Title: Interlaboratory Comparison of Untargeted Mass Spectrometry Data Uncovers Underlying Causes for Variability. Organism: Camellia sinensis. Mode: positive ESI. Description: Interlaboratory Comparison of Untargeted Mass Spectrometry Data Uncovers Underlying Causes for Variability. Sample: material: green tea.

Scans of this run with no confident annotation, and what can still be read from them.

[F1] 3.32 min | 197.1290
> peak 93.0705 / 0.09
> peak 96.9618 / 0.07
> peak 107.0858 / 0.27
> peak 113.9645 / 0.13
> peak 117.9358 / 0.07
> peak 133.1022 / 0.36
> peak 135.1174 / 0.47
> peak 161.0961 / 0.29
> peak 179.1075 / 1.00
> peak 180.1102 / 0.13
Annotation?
Best ion formula, uncertain: C10H17N2O2+.

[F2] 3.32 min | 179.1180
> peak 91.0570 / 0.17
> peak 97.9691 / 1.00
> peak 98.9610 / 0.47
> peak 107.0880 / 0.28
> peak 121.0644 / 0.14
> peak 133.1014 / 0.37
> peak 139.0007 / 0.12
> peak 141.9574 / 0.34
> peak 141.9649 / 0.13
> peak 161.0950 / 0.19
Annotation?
Best ion formula, uncertain: C10H15N2O+.

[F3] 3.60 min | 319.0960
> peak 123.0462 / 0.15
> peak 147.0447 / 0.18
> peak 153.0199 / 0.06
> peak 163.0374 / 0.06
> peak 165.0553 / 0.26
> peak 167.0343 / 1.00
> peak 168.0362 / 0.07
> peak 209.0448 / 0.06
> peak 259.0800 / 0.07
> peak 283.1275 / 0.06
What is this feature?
Best ion formula, uncertain: C20H15O4+. A better scan would help confirm this.
Peaks:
m/z 147.0447 C9H7O2+
m/z 163.0374 C9H7O3+
m/z 165.0553 C9H9O3+
m/z 167.0343 C8H7O4+

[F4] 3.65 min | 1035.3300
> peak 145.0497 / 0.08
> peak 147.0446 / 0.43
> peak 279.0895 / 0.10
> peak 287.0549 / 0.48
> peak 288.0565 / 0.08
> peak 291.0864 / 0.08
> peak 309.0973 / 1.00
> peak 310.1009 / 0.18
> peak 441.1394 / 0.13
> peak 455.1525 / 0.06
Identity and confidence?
Best ion formula, uncertain: C48H59O25+.
Peaks:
m/z 145.0497 C6H9O4+
m/z 147.0446 C9H7O2+
m/z 287.0549 C15H11O6+
m/z 291.0864 C15H15O6+
m/z 309.0973 C15H17O7+
m/z 441.1394 C20H25O11+

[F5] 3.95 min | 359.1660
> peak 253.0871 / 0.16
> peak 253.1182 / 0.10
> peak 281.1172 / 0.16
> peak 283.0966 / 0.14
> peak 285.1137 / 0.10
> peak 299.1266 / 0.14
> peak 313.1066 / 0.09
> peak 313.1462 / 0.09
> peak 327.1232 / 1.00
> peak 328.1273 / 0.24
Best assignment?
Reads as metal adduct ion.

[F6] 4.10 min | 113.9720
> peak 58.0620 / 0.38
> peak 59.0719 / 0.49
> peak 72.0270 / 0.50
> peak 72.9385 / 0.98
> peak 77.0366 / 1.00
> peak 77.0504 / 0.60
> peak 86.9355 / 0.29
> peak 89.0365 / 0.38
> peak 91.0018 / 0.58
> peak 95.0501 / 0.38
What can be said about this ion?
Reads as inorganic or metal-containing ion. A better scan would help confirm this.

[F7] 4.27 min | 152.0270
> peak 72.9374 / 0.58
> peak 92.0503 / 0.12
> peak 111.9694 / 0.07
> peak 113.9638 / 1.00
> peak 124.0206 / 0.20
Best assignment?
Reads as inorganic or metal-containing ion.

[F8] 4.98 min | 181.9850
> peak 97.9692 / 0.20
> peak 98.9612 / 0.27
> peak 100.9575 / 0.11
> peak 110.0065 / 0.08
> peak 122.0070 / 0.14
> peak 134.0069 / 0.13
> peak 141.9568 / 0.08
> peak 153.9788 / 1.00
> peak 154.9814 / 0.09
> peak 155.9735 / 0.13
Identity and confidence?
Reads as inorganic or metal-containing ion.

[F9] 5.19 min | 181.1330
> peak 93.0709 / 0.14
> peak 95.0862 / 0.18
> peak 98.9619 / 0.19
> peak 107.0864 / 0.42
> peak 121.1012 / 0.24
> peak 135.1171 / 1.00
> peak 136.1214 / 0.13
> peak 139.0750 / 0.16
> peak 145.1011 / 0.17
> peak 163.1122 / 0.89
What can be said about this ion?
Best ion formula, uncertain: C10H17N2O+. Another ion of the same compound would help confirm this.

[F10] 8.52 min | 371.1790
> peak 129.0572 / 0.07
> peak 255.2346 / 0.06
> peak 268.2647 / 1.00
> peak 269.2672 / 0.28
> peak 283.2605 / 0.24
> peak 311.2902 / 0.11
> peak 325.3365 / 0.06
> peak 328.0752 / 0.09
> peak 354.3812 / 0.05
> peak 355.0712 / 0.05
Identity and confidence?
Reads as siloxane background ion. A better scan would help confirm this.

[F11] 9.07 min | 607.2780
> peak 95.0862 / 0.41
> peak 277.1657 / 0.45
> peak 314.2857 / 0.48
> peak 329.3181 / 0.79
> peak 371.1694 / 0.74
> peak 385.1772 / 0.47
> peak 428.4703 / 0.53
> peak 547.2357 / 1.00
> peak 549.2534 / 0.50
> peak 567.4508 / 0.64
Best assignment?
Reads as siloxane background ion. A better scan would help confirm this.

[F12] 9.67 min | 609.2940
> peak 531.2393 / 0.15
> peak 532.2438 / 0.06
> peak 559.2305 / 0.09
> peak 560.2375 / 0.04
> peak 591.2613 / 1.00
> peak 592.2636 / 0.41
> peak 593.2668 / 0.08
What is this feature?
Reads as siloxane background ion. A better scan would help confirm this.

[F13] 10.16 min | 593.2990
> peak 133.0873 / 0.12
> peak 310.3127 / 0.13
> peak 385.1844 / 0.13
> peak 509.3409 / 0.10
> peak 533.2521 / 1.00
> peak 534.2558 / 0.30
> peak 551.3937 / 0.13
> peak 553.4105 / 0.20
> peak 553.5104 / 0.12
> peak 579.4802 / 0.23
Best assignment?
Reads as siloxane background ion. A better scan would help confirm this.

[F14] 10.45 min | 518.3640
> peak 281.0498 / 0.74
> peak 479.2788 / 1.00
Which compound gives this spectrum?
Reads as siloxane background ion.

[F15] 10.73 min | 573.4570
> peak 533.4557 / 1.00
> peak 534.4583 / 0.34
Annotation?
Reads as siloxane background ion. A better scan would help confirm this.
